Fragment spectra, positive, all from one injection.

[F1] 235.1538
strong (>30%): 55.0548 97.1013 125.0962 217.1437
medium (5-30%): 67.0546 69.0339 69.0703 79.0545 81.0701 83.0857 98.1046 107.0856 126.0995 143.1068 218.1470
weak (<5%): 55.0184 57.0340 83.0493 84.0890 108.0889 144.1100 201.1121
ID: A weak lead: MG 8:0;O, C11H22O5, [M+H]+. (p = 0.77). Observed at 2.0 min.
Annotated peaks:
m/z 55.0548 C4H7+
m/z 67.0546 C5H7+
m/z 69.0339 C4H5O+
m/z 69.0703 C5H9+
m/z 79.0545 C6H7+
m/z 81.0701 C6H9+
m/z 83.0857 C6H11+
m/z 97.1013 C7H13+
m/z 107.0856 C8H11+
m/z 125.0962 C8H13O+
m/z 143.1068 C8H15O2+ loss of C3H8O3
m/z 217.1437 C11H21O4+ loss of H2O

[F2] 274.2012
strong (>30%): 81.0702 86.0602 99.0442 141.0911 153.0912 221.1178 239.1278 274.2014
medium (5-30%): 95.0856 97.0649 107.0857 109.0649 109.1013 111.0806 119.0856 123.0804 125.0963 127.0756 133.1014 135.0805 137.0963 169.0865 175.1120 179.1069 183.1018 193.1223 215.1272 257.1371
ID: Ion formula probably C14H28NO4+. (p = 0.81). Observed at 2.2 min.
Annotated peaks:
m/z 81.0702 C6H9+
m/z 95.0856 C7H11+
m/z 97.0649 C6H9O+
m/z 99.0442 C5H7O2+
m/z 107.0857 C8H11+
m/z 109.0649 C7H9O+
m/z 109.1013 C8H13+
m/z 111.0806 C7H11O+
m/z 119.0856 C9H11+
m/z 123.0804 C8H11O+
m/z 125.0963 C8H13O+
m/z 127.0756 C7H11O2+
m/z 133.1014 C10H13+
m/z 135.0805 C9H11O+
m/z 137.0963 C9H13O+
m/z 141.0911 C8H13O2+
m/z 175.1120 C12H15O+ loss of C2H13NO3
m/z 179.1069 C11H15O2+ loss of C3H13NO2
m/z 193.1223 C12H17O2+ loss of C2H11NO2
m/z 215.1272 C11H19O4+ loss of C3H9N
m/z 274.2014 C14H28NO4+ (precursor)

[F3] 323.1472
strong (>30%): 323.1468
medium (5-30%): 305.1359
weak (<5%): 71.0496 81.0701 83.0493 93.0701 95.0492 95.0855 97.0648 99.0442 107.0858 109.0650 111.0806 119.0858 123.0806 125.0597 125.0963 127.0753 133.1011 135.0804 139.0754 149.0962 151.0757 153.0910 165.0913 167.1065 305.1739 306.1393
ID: C15H24NaO6+; most likely C15H24O6 as [M+Na]+. No structure assigned. (p = 0.84). Observed at 2.1 min.
Annotated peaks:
m/z 71.0496 C4H7O+
m/z 81.0701 C6H9+
m/z 83.0493 C5H7O+
m/z 93.0701 C7H9+
m/z 95.0492 C6H7O+
m/z 95.0855 C7H11+
m/z 97.0648 C6H9O+
m/z 99.0442 C5H7O2+
m/z 107.0858 C8H11+
m/z 109.0650 C7H9O+
m/z 111.0806 C7H11O+
m/z 119.0858 C9H11+
m/z 123.0806 C8H11O+
m/z 125.0597 C7H9O2+
m/z 125.0963 C8H13O+
m/z 127.0753 C7H11O2+
m/z 133.1011 C10H13+
m/z 135.0804 C9H11O+
m/z 139.0754 C8H11O2+
m/z 149.0962 C10H13O+
m/z 151.0757 C9H11O2+
m/z 153.0910 C9H13O2+
m/z 165.0913 C10H13O2+
m/z 167.1065 C10H15O2+
m/z 305.1359 C15H22NaO5+ loss of H2O
m/z 323.1468 C15H24NaO6+ (precursor)

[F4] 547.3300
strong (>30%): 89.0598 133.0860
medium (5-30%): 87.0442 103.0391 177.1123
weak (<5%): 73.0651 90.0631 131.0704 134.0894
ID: Likely dodecaethylene glycol, OCCOCCOCCOCCOCCOCCOCCOCCOCCOCCOCCOCCO (C24H50O13, [M+H]+). (p = 0.84). Observed at 2.1 min.
Annotated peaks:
m/z 87.0442 C4H7O2+
m/z 89.0598 C4H9O2+ from *CCOCCO
m/z 103.0391 C4H7O3+
m/z 133.0860 C6H13O3+ from *CCOCCOCCO
m/z 177.1123 C8H17O4+ from *CCOCCOCCOCCO
Possible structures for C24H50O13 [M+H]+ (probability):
dodecaethylene glycol, OCCOCCOCCOCCOCCOCCOCCOCCOCCOCCOCCOCCO 84%
none of these 16%

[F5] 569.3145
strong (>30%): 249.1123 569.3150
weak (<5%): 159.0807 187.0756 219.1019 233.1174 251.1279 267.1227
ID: Likely dodecaethylene glycol, OCCOCCOCCOCCOCCOCCOCCOCCOCCOCCOCCOCCO (C24H50O13, [M+Na]+). Another ion of the same compound would help confirm this. (p = 0.78). Observed at 2.1 min.
Annotated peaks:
m/z 249.1123 C14H17O4+
m/z 569.3150 C24H50NaO13+ (precursor)

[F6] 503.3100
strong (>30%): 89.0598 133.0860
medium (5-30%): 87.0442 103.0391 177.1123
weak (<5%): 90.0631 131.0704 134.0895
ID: Formula candidates: C28H43N2O6+ (score 0.20, explains 88%); C21H48N2O9P+ (score 0.08, explains 88%). Low-mass fragments fit 103.0391 C4H7O3+, 89.0598 C4H9O2+, 87.0442 C4H7O2+. Commonly read as 89.0598 (polyethylene glycol unit), though other structures fit. Observed at 2.0 min.

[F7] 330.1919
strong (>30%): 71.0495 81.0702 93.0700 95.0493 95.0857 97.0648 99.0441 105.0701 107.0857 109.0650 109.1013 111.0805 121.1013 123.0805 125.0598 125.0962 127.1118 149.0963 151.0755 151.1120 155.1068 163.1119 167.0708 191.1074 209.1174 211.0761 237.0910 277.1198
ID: C16H28NO6+; most likely C16H24O6 as [M+NH4]+. No structure assigned. A better scan would help confirm this. (p = 0.88). Observed at 2.0 min.
Annotated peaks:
m/z 71.0495 C4H7O+
m/z 81.0702 C6H9+
m/z 93.0700 C7H9+
m/z 95.0493 C6H7O+
m/z 95.0857 C7H11+
m/z 97.0648 C6H9O+
m/z 99.0441 C5H7O2+
m/z 105.0701 C8H9+
m/z 107.0857 C8H11+
m/z 109.0650 C7H9O+
m/z 109.1013 C8H13+
m/z 111.0805 C7H11O+
m/z 123.0805 C8H11O+
m/z 125.0598 C7H9O2+
m/z 125.0962 C8H13O+
m/z 127.1118 C8H15O+
m/z 149.0963 C10H13O+
m/z 151.0755 C9H11O2+
m/z 151.1120 C10H15O+
m/z 155.1068 C9H15O2+
m/z 163.1119 C11H15O+
m/z 167.0708 C9H11O3+
m/z 209.1174 C12H17O3+

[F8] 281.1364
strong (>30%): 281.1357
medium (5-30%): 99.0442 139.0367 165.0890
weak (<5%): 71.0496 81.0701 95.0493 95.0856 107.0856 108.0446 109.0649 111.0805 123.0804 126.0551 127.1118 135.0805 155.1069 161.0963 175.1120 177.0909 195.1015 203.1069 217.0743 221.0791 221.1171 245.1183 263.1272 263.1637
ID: C13H22NaO5+; most likely C13H22O5 as [M+Na]+. No structure assigned. (p = 0.81). Observed at 2.1 min.
Annotated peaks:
m/z 71.0496 C4H7O+
m/z 81.0701 C6H9+
m/z 95.0493 C6H7O+
m/z 95.0856 C7H11+
m/z 99.0442 C5H7O2+
m/z 107.0856 C8H11+
m/z 109.0649 C7H9O+
m/z 111.0805 C7H11O+
m/z 123.0804 C8H11O+
m/z 127.1118 C8H15O+
m/z 135.0805 C9H11O+
m/z 139.0367 C5H8NaO3+
m/z 155.1069 C9H15O2+
m/z 161.0963 C11H13O+
m/z 165.0890 C8H14NaO2+
m/z 175.1120 C12H15O+
m/z 177.0909 C11H13O2+
m/z 195.1015 C11H15O3+ loss of C2H7NaO2
m/z 203.1069 C13H15O2+ loss of H7NaO3
m/z 221.0791 C10H14NaO4+ loss of C3H8O
m/z 221.1171 C13H17O3+ loss of H5NaO2
m/z 281.1357 C13H22NaO5+ (precursor)

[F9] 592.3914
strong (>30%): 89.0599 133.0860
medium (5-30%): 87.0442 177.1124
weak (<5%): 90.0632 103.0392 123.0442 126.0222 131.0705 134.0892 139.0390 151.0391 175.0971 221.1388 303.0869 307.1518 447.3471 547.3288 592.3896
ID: C26H58NO13+; most likely C26H54O13 as [M+NH4]+. No structure assigned. (p = 0.76). Observed at 2.1 min.
Annotated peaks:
m/z 87.0442 C4H7O2+
m/z 89.0599 C4H9O2+
m/z 131.0705 C6H11O3+
m/z 133.0860 C6H13O3+
m/z 139.0390 C7H7O3+
m/z 151.0391 C8H7O3+
m/z 177.1124 C8H17O4+
m/z 592.3896 C26H58NO13+ (precursor)
Possible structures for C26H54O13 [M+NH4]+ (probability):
CCOCCOCCOCCOCCOCCOCCOCCOCCOCCOCCOCCOCCO 43%
OCCOCCOCCOCCOCCOCCCCOCCOCCOCCOCCOCCOCCO 5%
none of these 52%

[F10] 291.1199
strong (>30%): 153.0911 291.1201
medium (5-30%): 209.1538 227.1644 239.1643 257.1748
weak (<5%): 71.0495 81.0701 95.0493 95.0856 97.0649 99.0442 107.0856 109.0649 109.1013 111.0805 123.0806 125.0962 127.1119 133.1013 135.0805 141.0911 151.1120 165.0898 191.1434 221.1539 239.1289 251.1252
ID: C14H20NaO5+; most likely C14H20O5 as [M+Na]+. No structure assigned. (p = 0.75). Observed at 2.1 min.
Annotated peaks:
m/z 71.0495 C4H7O+
m/z 81.0701 C6H9+
m/z 95.0493 C6H7O+
m/z 95.0856 C7H11+
m/z 97.0649 C6H9O+
m/z 99.0442 C5H7O2+
m/z 107.0856 C8H11+
m/z 109.0649 C7H9O+
m/z 109.1013 C8H13+
m/z 111.0805 C7H11O+
m/z 123.0806 C8H11O+
m/z 125.0962 C8H13O+
m/z 127.1119 C8H15O+
m/z 133.1013 C10H13+
m/z 135.0805 C9H11O+
m/z 141.0911 C8H13O2+
m/z 151.1120 C10H15O+
m/z 153.0911 C9H13O2+
m/z 239.1289 C13H19O4+ loss of CHNaO
m/z 291.1201 C14H20NaO5+ (precursor)

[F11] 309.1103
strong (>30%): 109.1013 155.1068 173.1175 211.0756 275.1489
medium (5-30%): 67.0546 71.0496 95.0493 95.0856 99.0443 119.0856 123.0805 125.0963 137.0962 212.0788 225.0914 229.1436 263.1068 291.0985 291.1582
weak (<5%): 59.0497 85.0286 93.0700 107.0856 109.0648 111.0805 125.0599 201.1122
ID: Ion formula probably C11H21N2O6S+. This spectrum alone may not be enough to confirm it. (p = 0.65). Observed at 2.1 min.
Annotated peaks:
m/z 59.0497 C3H7O+
m/z 67.0546 C5H7+
m/z 71.0496 C4H7O+
m/z 85.0286 C4H5O2+
m/z 93.0700 C7H9+
m/z 95.0493 C6H7O+
m/z 95.0856 C7H11+
m/z 99.0443 C5H7O2+
m/z 107.0856 C8H11+
m/z 109.0648 C7H9O+
m/z 109.1013 C8H13+
m/z 111.0805 C7H11O+
m/z 119.0856 C9H11+
m/z 123.0805 C8H11O+
m/z 125.0599 C7H9O2+
m/z 125.0963 C8H13O+
m/z 137.0962 C9H13O+
m/z 155.1068 C9H15O2+
m/z 173.1175 C9H17O3+
m/z 201.1122 C10H17O4+
m/z 211.0756 C6H15N2O4S+ loss of C5H6O2
m/z 225.0914 C7H17N2O4S+ loss of C4H4O2
m/z 263.1068 C10H19N2O4S+ loss of CH2O2

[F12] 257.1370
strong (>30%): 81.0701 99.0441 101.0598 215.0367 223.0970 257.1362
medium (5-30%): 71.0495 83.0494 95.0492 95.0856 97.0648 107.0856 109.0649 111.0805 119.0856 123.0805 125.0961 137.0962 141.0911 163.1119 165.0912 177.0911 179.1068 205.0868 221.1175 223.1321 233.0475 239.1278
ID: Ion formula probably C13H21O5+. A better scan would help confirm this. (p = 0.81). Observed at 2.1 min.
Annotated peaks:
m/z 71.0495 C4H7O+
m/z 81.0701 C6H9+
m/z 83.0494 C5H7O+
m/z 95.0492 C6H7O+
m/z 95.0856 C7H11+
m/z 97.0648 C6H9O+
m/z 99.0441 C5H7O2+
m/z 101.0598 C5H9O2+
m/z 107.0856 C8H11+
m/z 109.0649 C7H9O+
m/z 111.0805 C7H11O+
m/z 119.0856 C9H11+
m/z 123.0805 C8H11O+
m/z 125.0961 C8H13O+
m/z 137.0962 C9H13O+
m/z 141.0911 C8H13O2+
m/z 163.1119 C11H15O+ loss of C2H6O4
m/z 165.0912 C10H13O2+ loss of C3H8O3
m/z 177.0911 C11H13O2+ loss of C2H8O3
m/z 179.1068 C11H15O2+ loss of C2H6O3
m/z 205.0868 C12H13O3+ loss of CH8O2
m/z 221.1175 C13H17O3+ loss of 2 H2O
m/z 223.0970 C12H15O4+ loss of CH6O
m/z 239.1278 C13H19O4+ loss of H2O
m/z 257.1362 C13H21O5+ (precursor)

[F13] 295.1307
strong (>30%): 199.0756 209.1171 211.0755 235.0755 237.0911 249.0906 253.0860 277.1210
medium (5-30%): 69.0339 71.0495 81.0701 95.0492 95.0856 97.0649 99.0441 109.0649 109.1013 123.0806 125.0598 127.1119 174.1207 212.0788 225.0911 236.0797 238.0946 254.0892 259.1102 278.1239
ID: C19H19O3+; most likely C19H18O3 as [M+H]+. No structure assigned. (p = 0.88). Observed at 2.1 min.
Annotated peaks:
m/z 69.0339 C4H5O+
m/z 71.0495 C4H7O+
m/z 81.0701 C6H9+
m/z 95.0492 C6H7O+
m/z 95.0856 C7H11+
m/z 97.0649 C6H9O+
m/z 99.0441 C5H7O2+
m/z 109.0649 C7H9O+
m/z 109.1013 C8H13+
m/z 123.0806 C8H11O+
m/z 125.0598 C7H9O2+
m/z 199.0756 C13H11O2+ loss of C6H8O
m/z 211.0755 C14H11O2+ loss of C5H8O
m/z 225.0911 C15H13O2+ loss of C4H6O
m/z 235.0755 C16H11O2+ loss of C3H8O
m/z 237.0911 C16H13O2+ loss of C3H6O
m/z 249.0906 C17H13O2+ loss of C2H6O
m/z 253.0860 C16H13O3+ loss of C3H6
m/z 277.1210 C19H17O2+ loss of H2O
Possible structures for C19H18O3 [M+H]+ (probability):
O=C1C=CCCc2ccc(O)c(c2)-c2cc(ccc2O)CC1 7%
O=C1C=CCCCc2ccc(O)c(c2)-c2cc(ccc2O)C1 7%
O=C1C=CCc2ccc(O)c(c2)-c2cc(ccc2O)CCC1 4%
none of these 82%

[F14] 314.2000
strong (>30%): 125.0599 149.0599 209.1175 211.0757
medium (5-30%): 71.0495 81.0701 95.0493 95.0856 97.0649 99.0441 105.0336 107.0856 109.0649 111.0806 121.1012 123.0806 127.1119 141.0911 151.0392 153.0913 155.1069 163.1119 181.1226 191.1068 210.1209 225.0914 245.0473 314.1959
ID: Low-mass fragments fit 111.0806 C7H11O+, 109.0649 C7H9O+, 107.0856 C8H11+, 95.0856 C7H11+, 95.0493 C6H7O+, 81.0701 C6H9+, 71.0495 C4H7O+. Observed at 2.1 min.

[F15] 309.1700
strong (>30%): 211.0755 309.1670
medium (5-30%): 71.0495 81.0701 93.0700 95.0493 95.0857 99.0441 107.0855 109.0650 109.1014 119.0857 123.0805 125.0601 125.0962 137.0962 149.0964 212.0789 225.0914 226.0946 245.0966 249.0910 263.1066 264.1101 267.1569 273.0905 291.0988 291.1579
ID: Formula candidates: C17H25O5+ (score 0.83, explains 67%). If right, neutral C17H24O5, [M+H]+. Assuming C17H25O5+: fragments: 291.1579 C17H23O4+, 225.0914 C15H13O2+, 211.0755 C14H11O2+, 149.0964 C10H13O+, 137.0962 C9H13O+, 125.0962 C8H13O+, 125.0601 C7H9O2+, 123.0805 C8H11O+, 119.0857 C9H11+, 109.1014 C8H13+, 109.0650 C7H9O+, 107.0855 C8H11+, 99.0441 C5H7O2+, 95.0857 C7H11+, 95.0493 C6H7O+, 93.0700 C7H9+, 81.0701 C6H9+, 71.0495 C4H7O+. Observed at 2.0 min.

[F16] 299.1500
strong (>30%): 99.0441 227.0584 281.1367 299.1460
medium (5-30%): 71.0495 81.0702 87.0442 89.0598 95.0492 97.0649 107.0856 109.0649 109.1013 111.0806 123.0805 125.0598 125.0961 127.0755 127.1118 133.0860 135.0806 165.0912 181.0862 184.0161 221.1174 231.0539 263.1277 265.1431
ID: Low-mass fragments fit 135.0806 C9H11O+, 127.0755 C7H11O2+, 109.1013 C8H13+, 107.0856 C8H11+, 89.0598 C4H9O2+, 87.0442 C4H7O2+, 81.0702 C6H9+, 71.0495 C4H7O+. Commonly read as 89.0598 (polyethylene glycol unit), though other structures fit. Observed at 2.0 min.

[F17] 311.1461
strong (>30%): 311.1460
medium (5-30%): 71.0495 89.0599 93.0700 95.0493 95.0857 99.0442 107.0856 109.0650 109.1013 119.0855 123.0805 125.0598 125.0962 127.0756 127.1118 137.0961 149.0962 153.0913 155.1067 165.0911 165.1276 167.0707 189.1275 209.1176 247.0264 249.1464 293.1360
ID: C14H24NaO6+; most likely C14H24O6 as [M+Na]+. No structure assigned. A better scan would help confirm this. (p = 0.88). Observed at 2.0 min.
Annotated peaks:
m/z 71.0495 C4H7O+
m/z 89.0599 C4H9O2+
m/z 93.0700 C7H9+
m/z 95.0493 C6H7O+
m/z 95.0857 C7H11+
m/z 99.0442 C5H7O2+
m/z 107.0856 C8H11+
m/z 109.0650 C7H9O+
m/z 109.1013 C8H13+
m/z 119.0855 C9H11+
m/z 123.0805 C8H11O+
m/z 125.0598 C7H9O2+
m/z 125.0962 C8H13O+
m/z 127.0756 C7H11O2+
m/z 127.1118 C8H15O+
m/z 137.0961 C9H13O+
m/z 149.0962 C10H13O+
m/z 153.0913 C9H13O2+
m/z 155.1067 C9H15O2+
m/z 165.0911 C10H13O2+
m/z 165.1276 C11H17O+
m/z 167.0707 C9H11O3+
m/z 189.1275 C13H17O+
m/z 209.1176 C12H17O3+
m/z 249.1464 C13H22NaO3+ loss of CH2O3
m/z 293.1360 C14H22NaO5+ loss of H2O
m/z 311.1460 C14H24NaO6+ (precursor)
Possible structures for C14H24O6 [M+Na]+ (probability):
3,10-dihydroxy-4,9-dimethyldodec-6-enedioic acid, CC(CC=CCC(C)C(O)CC(=O)O)C(O)CC(=O)O 22%
none of these 78%

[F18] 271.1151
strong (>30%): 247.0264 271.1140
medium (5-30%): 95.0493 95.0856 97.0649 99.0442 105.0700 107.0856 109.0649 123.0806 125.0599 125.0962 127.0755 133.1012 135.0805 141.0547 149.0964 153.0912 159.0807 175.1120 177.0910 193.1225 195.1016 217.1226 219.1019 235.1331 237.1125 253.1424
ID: Ion formula C11H20NaO6+; adduct and structure open. Another ion of the same compound would help confirm this. (p = 0.92). Observed at 2.0 min.
Annotated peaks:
m/z 95.0493 C6H7O+
m/z 95.0856 C7H11+
m/z 97.0649 C6H9O+
m/z 99.0442 C5H7O2+
m/z 105.0700 C8H9+
m/z 107.0856 C8H11+
m/z 109.0649 C7H9O+
m/z 123.0806 C8H11O+
m/z 125.0599 C7H9O2+
m/z 125.0962 C8H13O+
m/z 127.0755 C7H11O2+
m/z 133.1012 C10H13+
m/z 135.0805 C9H11O+
m/z 141.0547 C7H9O3+
m/z 149.0964 C10H13O+
m/z 153.0912 C9H13O2+
m/z 177.0910 C11H13O2+ loss of H7NaO4
m/z 195.1016 C11H15O3+ loss of H5NaO3
m/z 271.1140 C11H20NaO6+ (precursor)

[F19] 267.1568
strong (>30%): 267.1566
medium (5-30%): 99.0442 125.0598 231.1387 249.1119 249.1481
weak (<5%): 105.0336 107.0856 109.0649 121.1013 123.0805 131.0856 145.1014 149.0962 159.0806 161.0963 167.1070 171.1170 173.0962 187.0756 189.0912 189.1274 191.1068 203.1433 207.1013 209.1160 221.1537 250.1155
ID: Ion formula probably C13H24NaO4+. A better scan would help confirm this. Observed at 2.0 min.

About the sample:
Organism or sample type: Homo sapiens
Mass spectrometer: Q Exactive
Study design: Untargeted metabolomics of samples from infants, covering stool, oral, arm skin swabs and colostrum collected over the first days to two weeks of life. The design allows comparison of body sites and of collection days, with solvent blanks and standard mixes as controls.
Material: feces
Extract: ethanol-water (9:1)
Time: day 1
Method: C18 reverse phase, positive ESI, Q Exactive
